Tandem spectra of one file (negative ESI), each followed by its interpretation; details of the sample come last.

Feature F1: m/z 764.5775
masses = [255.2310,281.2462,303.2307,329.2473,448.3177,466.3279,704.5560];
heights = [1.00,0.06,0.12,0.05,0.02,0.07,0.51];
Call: Likely formula C40H82NO7P ([M+HCOO]-, ion C41H83NO9P-). Class: Glycerophospholipids. (p = 0.97). Retention time: 10.8 min. Energy setting: 25.
Peak formulas, by exact mass: 255.2310: C16H31O2- | 281.2462: C18H33O2- | 303.2307: C20H31O2- | 466.3279: C23H49NO6P- | 704.5560: C39H79NO7P-

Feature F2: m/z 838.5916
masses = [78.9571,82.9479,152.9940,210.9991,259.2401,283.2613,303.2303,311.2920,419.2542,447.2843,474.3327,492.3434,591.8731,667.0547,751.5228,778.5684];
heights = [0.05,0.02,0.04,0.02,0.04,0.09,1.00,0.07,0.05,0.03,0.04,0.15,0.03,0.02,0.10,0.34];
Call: Likely formula C46H84NO7P ([M+HCOO]-, ion C47H85NO9P-). (p = 0.90). Retention time: 10.7 min. Energy setting: 25.
Peak formulas, by exact mass: 283.2613: C18H35O2- | 303.2303: C20H31O2- | 419.2542: C21H40O6P- | 492.3434: C25H51NO6P- | 751.5228: C43H76O8P- | 778.5684: C45H81NO7P-

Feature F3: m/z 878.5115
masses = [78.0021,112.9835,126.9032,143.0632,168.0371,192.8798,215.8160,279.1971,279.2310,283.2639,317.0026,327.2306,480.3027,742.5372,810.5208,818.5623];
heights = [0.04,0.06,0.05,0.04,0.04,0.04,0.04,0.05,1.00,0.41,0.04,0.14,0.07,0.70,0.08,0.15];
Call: Likely the lipid PE 38:5 (C43H76NO8P, [M+CF3COO]-). This ion alone may not settle the call. (p = 0.86) The spectrum may be mixed. Retention time: 10.8 min. Energy setting: 25.

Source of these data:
Instrument: Thermo Q Exactive Plus Orbitrap
Run type: pooled QC
Method: negative mode, reversed phase C18
Sample metadata: material: Liver; chromatography: Reversed phase; ACQUITY UPLC CSH C18 (100 x 2.1mm,1.7um)
Data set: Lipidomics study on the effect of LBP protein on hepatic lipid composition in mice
